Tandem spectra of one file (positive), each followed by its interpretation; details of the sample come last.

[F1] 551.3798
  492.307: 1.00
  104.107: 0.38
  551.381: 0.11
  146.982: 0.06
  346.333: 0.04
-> Mass differences fit C3H9N to 492.307. Fragments with one fitting formula: 104.107 C5H14NO+. Often a marker: 104.107 (choline); isomers are possible. Formula: undetermined. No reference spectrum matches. It comes off at 7.7 min.

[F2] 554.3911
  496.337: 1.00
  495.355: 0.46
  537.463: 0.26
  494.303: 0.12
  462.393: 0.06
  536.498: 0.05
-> Best ion formula, uncertain: C26H57N3O7P+. A better scan would help confirm this. It comes off at 7.7 min.

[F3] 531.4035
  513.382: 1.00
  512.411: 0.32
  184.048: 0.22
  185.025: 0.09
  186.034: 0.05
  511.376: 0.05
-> Best ion formula, uncertain: C33H55O5+. A better scan would help confirm this. Much of the strong signal is not assigned to this ion. It comes off at 7.7 min.

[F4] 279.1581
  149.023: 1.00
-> Tentatively Dibutyl phthalate, CCCCOC(=O)c1ccccc1C(=O)OCCCC or a related isomer (C16H22O4, [M+H]+). It comes off at 7.7 min.
Assigned peaks: m/z 149.023 C8H5O3+
Chance of each structure for C16H22O4 [M+H]+: Dibutyl phthalate, CCCCOC(=O)c1ccccc1C(=O)OCCCC: 52%; Diisobutyl phthalate, CC(C)COC(=O)c1ccccc1C(=O)OCC(C)C: 7%; MEHP, CCCCC(CC)COC(=O)c1ccccc1C(=O)O: 5%; something else: 36%

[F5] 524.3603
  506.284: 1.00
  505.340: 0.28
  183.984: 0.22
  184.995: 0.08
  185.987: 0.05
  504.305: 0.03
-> Ion formula C26H53NO7P+; adduct and structure open. What was isolated is the M+2 isotope of that ion. It comes off at 7.8 min.

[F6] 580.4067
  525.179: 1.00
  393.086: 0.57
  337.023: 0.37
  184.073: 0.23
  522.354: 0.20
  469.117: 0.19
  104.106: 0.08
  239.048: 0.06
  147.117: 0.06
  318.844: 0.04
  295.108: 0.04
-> Best ion formula, uncertain: C28H59N3O7P+. A better scan would help confirm this. Much of the strong signal is not assigned to this ion. It comes off at 7.8 min.

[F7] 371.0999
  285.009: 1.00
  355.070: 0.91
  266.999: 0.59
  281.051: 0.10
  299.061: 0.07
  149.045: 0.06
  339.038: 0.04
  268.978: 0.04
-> Likely siloxane background ion. A better scan would help confirm this. It comes off at 7.8 min.

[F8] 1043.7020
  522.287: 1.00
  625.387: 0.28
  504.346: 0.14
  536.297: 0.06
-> Best ion formula, uncertain: C52H105N2O14P2+. A better scan would help confirm this. Much of the strong signal is not assigned to this ion. It comes off at 7.8 min.

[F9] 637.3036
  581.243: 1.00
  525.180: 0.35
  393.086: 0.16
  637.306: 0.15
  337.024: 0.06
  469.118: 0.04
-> Best ion formula, uncertain: C33H51O8P2+. Another ion of the same compound would help confirm this. It comes off at 7.8 min.
Assigned peaks: m/z 337.024 C11H15O8P2+; m/z 393.086 C15H23O8P2+; m/z 525.180 C25H35O8P2+; m/z 581.243 C29H43O8P2+ (C4H8 lost); m/z 637.306 C33H51O8P2+ (precursor)

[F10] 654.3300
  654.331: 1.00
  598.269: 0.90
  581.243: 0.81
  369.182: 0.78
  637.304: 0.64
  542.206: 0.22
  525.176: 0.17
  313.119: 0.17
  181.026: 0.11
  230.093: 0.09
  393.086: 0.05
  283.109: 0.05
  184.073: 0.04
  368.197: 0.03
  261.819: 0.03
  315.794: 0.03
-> Best ion formula, uncertain: C33H54NO8P2+. A better scan would help confirm this. It comes off at 7.9 min.
Assigned peaks: m/z 181.026 C5H10O5P+; m/z 230.093 C10H17NO3P+; m/z 283.109 C14H20O4P+; m/z 313.119 C15H22O5P+; m/z 369.182 C19H30O5P+; m/z 393.086 C15H23O8P2+; m/z 542.206 C25H38NO8P2+; m/z 581.243 C29H43O8P2+ (C4H11N lost); m/z 598.269 C29H46NO8P2+ (C4H8 lost); m/z 637.304 C33H51O8P2+ (NH3 lost); m/z 654.331 C33H54NO8P2+ (precursor)

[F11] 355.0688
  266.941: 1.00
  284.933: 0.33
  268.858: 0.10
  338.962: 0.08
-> Likely siloxane background ion. A better scan would help confirm this. It comes off at 7.9 min.

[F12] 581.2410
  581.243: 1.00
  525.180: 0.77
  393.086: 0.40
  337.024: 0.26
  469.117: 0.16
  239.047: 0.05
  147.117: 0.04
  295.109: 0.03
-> Mass differences fit C4H8 to 525.180. Fragments with one fitting formula: 147.117 C11H15+. Tentative formulas, best first: C29H43O8P2+ (100% of fragment height). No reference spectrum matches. It comes off at 7.9 min.

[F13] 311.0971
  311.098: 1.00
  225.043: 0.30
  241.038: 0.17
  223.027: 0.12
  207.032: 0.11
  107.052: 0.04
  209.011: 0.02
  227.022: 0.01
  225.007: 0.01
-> Likely siloxane background ion. It comes off at 8.2 min.

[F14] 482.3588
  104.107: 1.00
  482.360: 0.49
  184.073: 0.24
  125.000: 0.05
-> Probably LPC O-16:0, C24H52NO6P, as [M+H]+. It comes off at 8.2 min.
Assigned peaks: m/z 104.107 C5H14NO+; m/z 125.000 C2H6O4P+; m/z 184.073 C5H15NO4P+; m/z 482.360 C24H53NO6P+ (precursor)

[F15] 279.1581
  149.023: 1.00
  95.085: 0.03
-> Tentatively Dibutyl phthalate, CCCCOC(=O)c1ccccc1C(=O)OCCCC or a related isomer (C16H22O4, [M+H]+). Class: Benzene and substituted derivatives. It comes off at 8.3 min.
Assigned peaks: m/z 149.023 C8H5O3+
Chance of each structure for C16H22O4 [M+H]+: Dibutyl phthalate, CCCCOC(=O)c1ccccc1C(=O)OCCCC: 52%; Diisobutyl phthalate, CC(C)COC(=O)c1ccccc1C(=O)OCC(C)C: 7%; MEHP, CCCCC(CC)COC(=O)c1ccccc1C(=O)O: 5%; something else: 36%

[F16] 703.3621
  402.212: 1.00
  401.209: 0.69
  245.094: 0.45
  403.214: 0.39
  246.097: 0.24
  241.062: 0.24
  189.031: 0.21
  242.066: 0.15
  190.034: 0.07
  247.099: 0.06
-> Best ion formula, uncertain: C35H59O10P2+. What was isolated is the M+2 isotope of that ion. It comes off at 8.5 min.

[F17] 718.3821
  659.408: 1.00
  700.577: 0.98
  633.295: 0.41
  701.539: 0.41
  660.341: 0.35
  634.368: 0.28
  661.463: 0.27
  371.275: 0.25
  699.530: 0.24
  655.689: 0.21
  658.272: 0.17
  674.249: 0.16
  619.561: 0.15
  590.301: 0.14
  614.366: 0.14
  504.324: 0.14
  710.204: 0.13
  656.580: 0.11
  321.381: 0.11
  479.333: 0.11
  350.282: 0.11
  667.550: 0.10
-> Best ion formula, uncertain: C35H62NO10P2+. Another ion of the same compound would help confirm this. It comes off at 8.6 min.

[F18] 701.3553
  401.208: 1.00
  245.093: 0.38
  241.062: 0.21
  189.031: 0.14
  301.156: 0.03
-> Best ion formula, uncertain: C35H59O10P2+. It comes off at 8.6 min.
Assigned peaks: m/z 189.031 C7H10O4P+; m/z 241.062 C11H14O4P+; m/z 245.093 C11H18O4P+; m/z 401.208 C20H34O6P+

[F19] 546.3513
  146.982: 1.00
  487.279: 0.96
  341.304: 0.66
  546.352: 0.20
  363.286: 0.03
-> Probably LPC 18:0, C26H54NO7P, as [M+Na]+. It comes off at 8.7 min.
Assigned peaks: m/z 146.982 C2H5NaO4P+; m/z 341.304 C21H41O3+; m/z 487.279 C23H45NaO7P+ (C3H9N lost); m/z 546.352 C26H54NNaO7P+ (precursor)

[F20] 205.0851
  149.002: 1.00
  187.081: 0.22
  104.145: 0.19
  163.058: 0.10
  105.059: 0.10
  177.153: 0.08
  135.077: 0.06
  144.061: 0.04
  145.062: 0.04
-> Best ion formula, uncertain: C12H13O3+. A better scan would help confirm this. Much of the strong signal is not assigned to this ion. It comes off at 8.8 min.

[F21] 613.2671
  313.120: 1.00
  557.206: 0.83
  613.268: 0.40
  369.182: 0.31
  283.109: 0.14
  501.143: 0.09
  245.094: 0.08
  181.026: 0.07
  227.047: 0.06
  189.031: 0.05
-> Mass differences fit C4H8 to 557.206. Tentative formulas, best first: C30H47O9P2+ (100% of fragment height). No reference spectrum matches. It comes off at 8.8 min.

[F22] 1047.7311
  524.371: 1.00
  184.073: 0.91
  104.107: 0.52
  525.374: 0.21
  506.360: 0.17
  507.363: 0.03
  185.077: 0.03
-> Ion formula C52H109N2O14P2+; adduct and structure open. Class: Glycerophospholipids. It comes off at 9.1 min.
Assigned peaks: m/z 104.107 C5H14NO+; m/z 184.073 C5H15NO4P+; m/z 506.360 C26H53NO6P+

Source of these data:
Organism: Homo sapiens
Acquired on: LTQ Velos ETD
Study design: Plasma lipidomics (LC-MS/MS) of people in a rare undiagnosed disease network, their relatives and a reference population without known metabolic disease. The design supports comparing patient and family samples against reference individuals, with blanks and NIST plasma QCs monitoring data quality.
Sample: method: LC-MS/MS lipidomics positive mode; material: blood plasma; clinical group: undiagnosed disease network participant (proband or relative)
Study: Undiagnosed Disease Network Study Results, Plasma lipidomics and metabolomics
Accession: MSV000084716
